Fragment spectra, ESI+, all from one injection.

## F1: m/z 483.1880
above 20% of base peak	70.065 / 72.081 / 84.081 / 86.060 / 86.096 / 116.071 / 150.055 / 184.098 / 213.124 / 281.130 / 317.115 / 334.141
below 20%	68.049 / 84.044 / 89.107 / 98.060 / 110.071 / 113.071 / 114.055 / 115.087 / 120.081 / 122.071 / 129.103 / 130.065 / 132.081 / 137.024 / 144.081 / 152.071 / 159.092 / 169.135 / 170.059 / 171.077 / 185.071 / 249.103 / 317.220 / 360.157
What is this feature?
By mass alone: 159.092 C10H11N2+, 152.071 C8H10NO2+, 144.081 C10H10N+, 132.081 C9H10N+, 130.065 C9H8N+, 129.103 C6H13N2O+, 122.071 C6H8N3+, 120.081 C8H10N+, 116.071 C5H10NO2+, 115.087 C5H11N2O+, 114.055 C5H8NO2+, 113.071 C5H9N2O+, 110.071 C5H8N3+, 98.060 C5H8NO+, 89.107 C4H13N2+, 86.096 C5H12N+, 86.060 C4H8NO+, 84.081 C5H10N+, 84.044 C4H6NO+, 72.081 C4H10N+, 70.065 C4H8N+, 68.049 C4H6N+. Often a marker: 86.096 (leucine or isoleucine immonium), 84.081 (lysine or pipecolate immonium), 70.065 (proline immonium); isomers are possible. Ranked ion formulas (unconfirmed): C24H27N4O7+ (score 0.11, explains 100%). Observed at 3.6 min.

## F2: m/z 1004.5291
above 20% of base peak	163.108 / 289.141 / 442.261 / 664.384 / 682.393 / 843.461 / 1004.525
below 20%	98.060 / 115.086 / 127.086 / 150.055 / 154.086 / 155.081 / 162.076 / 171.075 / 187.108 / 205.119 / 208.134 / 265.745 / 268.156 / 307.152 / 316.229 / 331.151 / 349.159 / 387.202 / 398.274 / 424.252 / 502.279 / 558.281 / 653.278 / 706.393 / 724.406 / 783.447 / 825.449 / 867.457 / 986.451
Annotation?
By mass alone: 163.108 C6H15N2O3+, 162.076 C6H12NO4+, 154.086 C8H12NO2+, 127.086 C6H11N2O+, 115.086 C5H11N2O+, 98.060 C5H8NO+. Observed at 3.7 min.

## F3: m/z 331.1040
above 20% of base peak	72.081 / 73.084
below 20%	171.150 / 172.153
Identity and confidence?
By mass alone: 171.150 C9H19N2O+, 72.081 C4H10N+. Observed at 3.7 min.

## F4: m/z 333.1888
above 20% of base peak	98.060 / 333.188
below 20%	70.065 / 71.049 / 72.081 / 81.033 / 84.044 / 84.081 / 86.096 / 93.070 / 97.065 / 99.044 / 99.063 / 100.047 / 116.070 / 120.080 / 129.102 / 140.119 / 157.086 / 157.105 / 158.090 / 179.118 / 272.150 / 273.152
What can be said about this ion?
By mass alone: 120.080 C8H10N+, 116.070 C5H10NO2+, 93.070 C7H9+, 86.096 C5H12N+, 84.081 C5H10N+, 84.044 C4H6NO+, 81.033 C5H5O+, 72.081 C4H10N+, 70.065 C4H8N+. Often a marker: 120.080 (phenylalanine immonium), 86.096 (leucine or isoleucine immonium), 70.065 (proline immonium); isomers are possible. Observed at 3.7 min.

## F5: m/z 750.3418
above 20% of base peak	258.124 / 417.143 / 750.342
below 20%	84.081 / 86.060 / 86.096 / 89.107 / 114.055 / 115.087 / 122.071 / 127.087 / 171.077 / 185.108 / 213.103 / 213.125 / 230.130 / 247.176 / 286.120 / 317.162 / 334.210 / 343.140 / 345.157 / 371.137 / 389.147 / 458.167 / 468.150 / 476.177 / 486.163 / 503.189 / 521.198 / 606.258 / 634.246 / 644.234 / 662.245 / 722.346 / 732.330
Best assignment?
Losses from the precursor: H2O to 732.330, CO to 722.346. By mass alone: 171.077 C7H11N2O3+, 127.087 C6H11N2O+, 122.071 C6H8N3+, 115.087 C5H11N2O+, 114.055 C5H8NO2+, 89.107 C4H13N2+, 86.096 C5H12N+, 86.060 C4H8NO+, 84.081 C5H10N+. Often a marker: 86.096 (leucine or isoleucine immonium), 84.081 (lysine or pipecolate immonium); isomers are possible. Ranked ion formulas (unconfirmed): C38H46F2N7O7+ (score 0.48, explains 100%); C35H47F3N7O8+ (score 0.48, explains 100%). Observed at 3.7 min.

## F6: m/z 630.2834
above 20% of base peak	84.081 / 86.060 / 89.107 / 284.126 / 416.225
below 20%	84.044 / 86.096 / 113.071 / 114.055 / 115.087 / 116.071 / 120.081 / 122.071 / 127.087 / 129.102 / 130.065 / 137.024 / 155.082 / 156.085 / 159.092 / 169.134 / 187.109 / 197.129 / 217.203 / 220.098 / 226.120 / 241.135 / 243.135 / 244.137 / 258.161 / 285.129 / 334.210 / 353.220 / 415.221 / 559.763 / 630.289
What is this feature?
By mass alone: 169.134 C9H17N2O+, 159.092 C10H11N2+, 155.082 C7H11N2O2+, 129.102 C6H13N2O+, 127.087 C6H11N2O+, 122.071 C6H8N3+, 120.081 C8H10N+, 116.071 C5H10NO2+, 115.087 C5H11N2O+, 114.055 C5H8NO2+, 113.071 C5H9N2O+, 89.107 C4H13N2+, 86.096 C5H12N+, 86.060 C4H8NO+, 84.081 C5H10N+, 84.044 C4H6NO+. Often a marker: 84.081 (lysine or pipecolate immonium); isomers are possible. Ranked ion formulas (unconfirmed): C23H44N5O15+ (score 0.21, explains 96%). Observed at 3.7 min.

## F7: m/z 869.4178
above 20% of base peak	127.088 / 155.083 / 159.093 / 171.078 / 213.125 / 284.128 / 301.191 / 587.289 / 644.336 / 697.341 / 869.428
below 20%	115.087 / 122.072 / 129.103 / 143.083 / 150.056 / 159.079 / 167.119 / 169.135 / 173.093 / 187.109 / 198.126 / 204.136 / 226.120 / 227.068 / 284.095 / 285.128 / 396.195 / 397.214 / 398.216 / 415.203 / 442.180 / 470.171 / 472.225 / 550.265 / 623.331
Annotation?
By mass alone: 115.087 C5H11N2O+. Observed at 3.7 min.

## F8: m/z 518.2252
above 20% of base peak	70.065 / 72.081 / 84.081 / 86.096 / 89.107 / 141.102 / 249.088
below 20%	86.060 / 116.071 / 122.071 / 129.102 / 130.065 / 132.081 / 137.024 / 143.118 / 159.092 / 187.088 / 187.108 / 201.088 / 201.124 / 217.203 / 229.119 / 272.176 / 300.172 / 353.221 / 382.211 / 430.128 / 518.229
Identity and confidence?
By mass alone: 159.092 C10H11N2+, 141.102 C7H13N2O+, 132.081 C9H10N+, 129.102 C6H13N2O+, 116.071 C5H10NO2+, 89.107 C4H13N2+, 86.096 C5H12N+, 86.060 C4H8NO+, 84.081 C5H10N+, 72.081 C4H10N+, 70.065 C4H8N+. Often a marker: 86.096 (leucine or isoleucine immonium), 84.081 (lysine or pipecolate immonium), 70.065 (proline immonium); isomers are possible. Ranked ion formulas (unconfirmed): C24H32N5O8+ (score 0.10, explains 100%). Observed at 3.7 min.

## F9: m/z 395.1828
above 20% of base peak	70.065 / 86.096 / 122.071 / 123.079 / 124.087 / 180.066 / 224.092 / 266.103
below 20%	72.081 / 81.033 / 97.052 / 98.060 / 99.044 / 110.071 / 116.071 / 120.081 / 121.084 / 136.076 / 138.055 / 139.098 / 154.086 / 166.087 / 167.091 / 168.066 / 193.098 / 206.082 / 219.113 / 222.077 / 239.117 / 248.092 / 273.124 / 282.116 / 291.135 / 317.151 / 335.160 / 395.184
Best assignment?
Losses from the precursor: C2H4O2 to 335.160. By mass alone: 168.066 C8H10NO3+, 154.086 C8H12NO2+, 139.098 C6H11N4+, 138.055 C7H8NO2+, 136.076 C8H10NO+, 124.087 C6H10N3+, 122.071 C6H8N3+, 120.081 C8H10N+, 116.071 C5H10NO2+, 110.071 C5H8N3+, 99.044 C5H7O2+, 98.060 C5H8NO+, 86.096 C5H12N+, 81.033 C5H5O+, 72.081 C4H10N+, 70.065 C4H8N+. Often a marker: 120.081 (phenylalanine immonium), 110.071 (histidine immonium), 86.096 (leucine or isoleucine immonium); isomers are possible. Ranked ion formulas (unconfirmed): C20H23N6O3+ (score 0.08, explains 100%). Observed at 3.7 min.

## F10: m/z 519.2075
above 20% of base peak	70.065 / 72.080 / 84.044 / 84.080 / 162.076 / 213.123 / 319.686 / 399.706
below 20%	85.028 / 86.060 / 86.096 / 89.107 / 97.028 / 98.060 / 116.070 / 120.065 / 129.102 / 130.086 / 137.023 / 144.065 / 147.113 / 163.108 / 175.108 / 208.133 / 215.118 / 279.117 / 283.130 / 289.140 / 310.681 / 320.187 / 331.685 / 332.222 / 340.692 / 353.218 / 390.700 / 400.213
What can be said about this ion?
By mass alone: 163.108 C6H15N2O3+, 147.113 C6H15N2O2+, 144.065 C6H10NO3+, 129.102 C6H13N2O+, 120.065 C4H10NO3+, 116.070 C5H10NO2+, 89.107 C4H13N2+, 86.096 C5H12N+, 86.060 C4H8NO+, 85.028 C4H5O2+, 84.080 C5H10N+, 84.044 C4H6NO+, 72.080 C4H10N+, 70.065 C4H8N+. Often a marker: 84.080 (lysine or pipecolate immonium), 84.044 (glutamate or glutamine fragment), 70.065 (proline immonium); isomers are possible. Observed at 3.7 min.

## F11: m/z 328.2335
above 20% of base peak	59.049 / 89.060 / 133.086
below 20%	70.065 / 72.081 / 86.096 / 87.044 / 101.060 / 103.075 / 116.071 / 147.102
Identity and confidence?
Tentatively COCCOCCOCCOCCOCCOCCOC (C14H30O7, [M+NH4]+). Class: Organooxygen compounds. Estimated probability 0.57. Observed at 3.8 min.
Chance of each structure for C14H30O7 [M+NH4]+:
- COCCOCCOCCOCCOCCOCCOC: 0.57
- other: 0.43
Fragment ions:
- 59.049 C3H7O+
- 87.044 C4H7O2+
- 89.060 C4H9O2+
- 101.060 C5H9O2+
- 103.075 C5H11O2+
- 147.102 C7H15O3+

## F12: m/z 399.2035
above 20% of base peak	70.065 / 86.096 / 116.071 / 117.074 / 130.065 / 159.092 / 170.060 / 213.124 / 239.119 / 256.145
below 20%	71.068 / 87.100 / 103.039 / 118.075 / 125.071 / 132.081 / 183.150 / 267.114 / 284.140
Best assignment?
[M+H]+ of C21H26N4O4; probably NC(Cc1c[nH]c2ccccc12)C(=O)N1CCCC1C(=O)N1CCCC1C(=O)O or a near isomer. Class: Polypeptides. Estimated probability 0.74. Observed at 3.8 min.
Chance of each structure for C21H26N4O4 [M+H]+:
- NC(Cc1c[nH]c2ccccc12)C(=O)N1CCCC1C(=O)N1CCCC1C(=O)O: 0.74
- other: 0.26
Fragment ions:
- 70.065 C4H8N+
- 86.096 C5H12N+
- 103.039 C4H7O3+
- 116.071 C5H10NO2+
- 125.071 C6H9N2O+
- 130.065 C9H8N+
- 132.081 C9H10N+
- 159.092 C10H11N2+
- 170.060 C11H8NO+
- 183.150 C10H19N2O+
- 213.124 C10H17N2O3+
- 239.119 C15H15N2O+
- 256.145 C15H18N3O+
- 267.114 C16H15N2O2+
- 284.140 C16H18N3O2+

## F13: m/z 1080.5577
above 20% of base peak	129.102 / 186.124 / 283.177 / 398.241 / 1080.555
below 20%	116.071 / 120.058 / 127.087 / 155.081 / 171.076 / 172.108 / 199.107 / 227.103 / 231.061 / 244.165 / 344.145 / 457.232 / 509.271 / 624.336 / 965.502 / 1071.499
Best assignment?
By mass alone: 171.076 C7H11N2O3+, 127.087 C6H11N2O+, 116.071 C5H10NO2+. Observed at 3.8 min.

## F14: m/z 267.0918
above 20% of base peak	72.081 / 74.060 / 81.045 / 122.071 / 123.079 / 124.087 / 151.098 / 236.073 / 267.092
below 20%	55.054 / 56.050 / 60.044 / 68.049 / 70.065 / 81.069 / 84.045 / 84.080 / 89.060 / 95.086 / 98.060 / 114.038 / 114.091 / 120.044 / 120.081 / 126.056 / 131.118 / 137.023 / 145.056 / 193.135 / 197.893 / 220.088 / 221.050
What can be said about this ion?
Ranked ion formulas (unconfirmed): C11H15N4O2S+ (score 0.71, explains 92%). Top candidate: [M+H]+ of C11H14N4O2S. If C11H15N4O2S+: fragment formulas: 221.050 C9H9N4OS+, 151.098 C7H11N4+, 126.056 C6H8NO2+, 124.087 C6H10N3+, 122.071 C6H8N3+, 120.081 C8H10N+, 120.044 C7H6NO+, 114.091 C6H12NO+, 114.038 C5H8NS+, 98.060 C5H8NO+, 95.086 C7H11+, 84.080 C5H10N+, 84.045 C4H6NO+, 81.069 C6H9+, 81.045 C4H5N2+, 74.060 C3H8NO+, 72.081 C4H10N+, 70.065 C4H8N+, 68.049 C4H6N+, 60.044 C2H6NO+, 56.050 C3H6N+, 55.054 C4H7+. Observed at 3.8 min.

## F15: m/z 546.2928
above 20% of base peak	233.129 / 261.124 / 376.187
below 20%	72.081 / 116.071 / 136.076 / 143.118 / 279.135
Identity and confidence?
Tentatively CC(N)C(=O)NC(C(=O)N1CCCC1C(=O)NC(Cc1ccc(O)cc1)C(=O)N1CCCC1C(=O)O)C(C)C or a related isomer (C27H39N5O7, [M+H]+). Class: Polypeptides. Estimated probability 0.62. Observed at 3.8 min.
Chance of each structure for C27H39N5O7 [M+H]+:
- CC(N)C(=O)NC(C(=O)N1CCCC1C(=O)NC(Cc1ccc(O)cc1)C(=O)N1CCCC1C(=O)O)C(C)C: 0.62
- other: 0.38
Fragment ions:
- 72.081 C4H10N+
- 116.071 C5H10NO2+
- 136.076 C8H10NO+
- 143.118 C7H15N2O+
- 233.129 C13H17N2O2+
- 261.124 C14H17N2O3+
- 279.135 C14H19N2O4+
- 376.187 C19H26N3O5+

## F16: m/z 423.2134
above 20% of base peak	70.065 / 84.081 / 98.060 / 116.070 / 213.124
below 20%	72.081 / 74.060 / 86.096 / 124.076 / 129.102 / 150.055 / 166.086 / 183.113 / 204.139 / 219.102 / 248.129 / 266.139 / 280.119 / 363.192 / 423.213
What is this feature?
Ranked ion formulas (unconfirmed): C21H31N2O7+ (score 0.64, explains 100%). If C21H31N2O7+: peaks explained: 363.192 C19H27N2O5+, 280.119 C14H18NO5+, 266.139 C14H20NO4+, 248.129 C14H18NO3+, 219.102 C13H15O3+, 213.124 C10H17N2O3+, 204.139 C13H18NO+, 183.113 C9H15N2O2+, 166.086 C9H12NO2+, 150.055 C8H8NO2+, 129.102 C6H13N2O+, 124.076 C7H10NO+, 116.070 C5H10NO2+, 98.060 C5H8NO+, 86.096 C5H12N+, 84.081 C5H10N+, 74.060 C3H8NO+, 72.081 C4H10N+, 70.065 C4H8N+. Observed at 3.8 min.

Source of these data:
Organism: Burkholderia
Acquired on: Orbitrap ID-X
Extract: XAD resin
Method: Orbitrap ID-X LC-MS/MS
Data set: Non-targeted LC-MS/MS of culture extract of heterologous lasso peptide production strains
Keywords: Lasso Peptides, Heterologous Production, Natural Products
